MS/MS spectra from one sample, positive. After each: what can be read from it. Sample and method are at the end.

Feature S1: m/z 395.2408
95.0867=66 <C7H11+>
97.0654=69 <C6H9O+>
105.0732=84
107.0859=55 <C8H11+>
109.0656=70 <C7H9O+>
109.1015=136 <C8H13+>
121.1020=74 <C9H13+>
123.0412=72
123.0806=205
123.1149=75
133.1016=53 <C10H13+>
135.1156=70
137.0591=55
139.0081=58
149.1328=70 <C11H17+>
151.1493=59 <C11H19+>
153.0526=82 <C6H10NaO3+>
155.1064=55 <C9H15O2+>
193.0871=131 <C11H13O3+>
209.0796=109
267.1184=74
395.2399=999 <C20H36NaO6+ precursor>
What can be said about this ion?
Best ion formula, uncertain: C20H36NaO6+. (p = 0.79). tR 8.1 min.

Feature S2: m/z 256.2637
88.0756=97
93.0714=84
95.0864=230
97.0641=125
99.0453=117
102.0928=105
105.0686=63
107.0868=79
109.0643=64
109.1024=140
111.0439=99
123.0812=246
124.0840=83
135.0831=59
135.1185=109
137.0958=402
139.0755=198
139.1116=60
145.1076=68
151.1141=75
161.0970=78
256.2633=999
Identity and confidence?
Best ion formula, uncertain: C16H34NO+. A better scan would help confirm this. tR 8.3 min.

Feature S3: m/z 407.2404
93.0688=27
99.0435=31 <C5H7O2+>
111.0800=35 <C7H11O+>
113.0587=49
123.0443=65
123.0800=100
123.1176=54 <C9H15+>
139.0752=41 <C8H11O2+>
149.0974=27 <C10H13O+>
153.0527=36 <C6H10NaO3+>
155.1027=27
161.0970=42 <C11H13O+>
177.0893=31 <C9H14NaO2+>
179.0652=47
181.0849=28
195.1002=31
223.0965=27 <C12H15O4+>
237.1088=52
277.1398=42
349.1984=32 <C18H30NaO5+>
351.1809=43
407.2394=999 <C21H36NaO6+ precursor>
What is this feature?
Best ion formula, uncertain: C21H36NaO6+. (p = 0.79). tR 8.3 min.

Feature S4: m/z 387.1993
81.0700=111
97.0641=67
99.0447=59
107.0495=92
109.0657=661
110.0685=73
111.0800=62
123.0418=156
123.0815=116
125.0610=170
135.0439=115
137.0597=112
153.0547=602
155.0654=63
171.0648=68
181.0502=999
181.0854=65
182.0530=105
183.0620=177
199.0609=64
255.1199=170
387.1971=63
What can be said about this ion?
Small ions: 153.0547 C8H9O3+, 109.0657 C7H9O+, 107.0495 C7H7O+, 99.0447 C5H7O2+, 81.0700 C6H9+. No formula scored well. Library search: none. tR 8.3 min.

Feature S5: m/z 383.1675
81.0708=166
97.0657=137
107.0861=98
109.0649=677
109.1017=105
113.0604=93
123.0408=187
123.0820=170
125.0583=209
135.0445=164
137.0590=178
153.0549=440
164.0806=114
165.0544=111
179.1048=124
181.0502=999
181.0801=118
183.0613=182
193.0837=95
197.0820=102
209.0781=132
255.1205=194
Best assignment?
Small ions: 153.0549 C8H9O3+, 113.0604 C6H9O2+, 109.1017 C8H13+, 109.0649 C7H9O+, 107.0861 C8H11+. No formula scored well. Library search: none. tR 8.4 min.

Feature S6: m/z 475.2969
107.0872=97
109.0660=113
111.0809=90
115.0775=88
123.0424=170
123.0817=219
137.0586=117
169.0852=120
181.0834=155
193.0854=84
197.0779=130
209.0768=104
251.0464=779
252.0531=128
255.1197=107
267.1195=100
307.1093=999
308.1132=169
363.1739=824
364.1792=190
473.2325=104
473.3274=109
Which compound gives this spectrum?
Likely formula C28H43O4P ([M+H]+, ion C28H44O4P+). tR 8.4 min.

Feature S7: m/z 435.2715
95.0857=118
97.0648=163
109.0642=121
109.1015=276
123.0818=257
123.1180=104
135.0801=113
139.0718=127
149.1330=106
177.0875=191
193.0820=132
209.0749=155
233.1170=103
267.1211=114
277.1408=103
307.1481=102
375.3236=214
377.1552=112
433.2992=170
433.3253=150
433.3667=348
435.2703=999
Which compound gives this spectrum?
Small ions: 149.1330 C11H17+, 109.1015 C8H13+, 97.0648 C6H9O+, 95.0857 C7H11+. No formula scored well. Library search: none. tR 8.8 min.

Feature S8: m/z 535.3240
97.0656=52 <C6H9O+>
99.0443=37 <C5H7O2+>
123.0422=87
123.0811=93
123.1166=74 <C9H15+>
137.0560=50
139.0762=46 <C8H11O2+>
151.0754=39 <C9H11O2+>
179.1057=49 <C9H16NaO2+>
181.0824=37
195.1011=46
197.0781=56
235.1303=37 <C12H20NaO3+>
237.1090=66
255.1197=104
282.2810=50
293.1732=36 <C15H26NaO4+>
295.1150=34
479.2642=79 <C24H40NaO8+>
533.3857=40
533.4136=40
535.3235=999 <C28H48NaO8+ precursor>
Identity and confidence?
Likely formula C28H48O8 ([M+Na]+, ion C28H48NaO8+). Another ion of the same compound would help confirm this. (p = 0.80). tR 9.1 min.

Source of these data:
Study organism: Homo sapiens
Acquired on: maXis
Preparation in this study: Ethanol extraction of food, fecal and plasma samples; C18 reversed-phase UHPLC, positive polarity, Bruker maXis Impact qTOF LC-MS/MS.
Extract: ethanol
Method: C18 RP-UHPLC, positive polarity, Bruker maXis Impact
Project: CIAO C18-LC-MS/MS Positive Polarity
Tags: fecal, plasma, food
Accession: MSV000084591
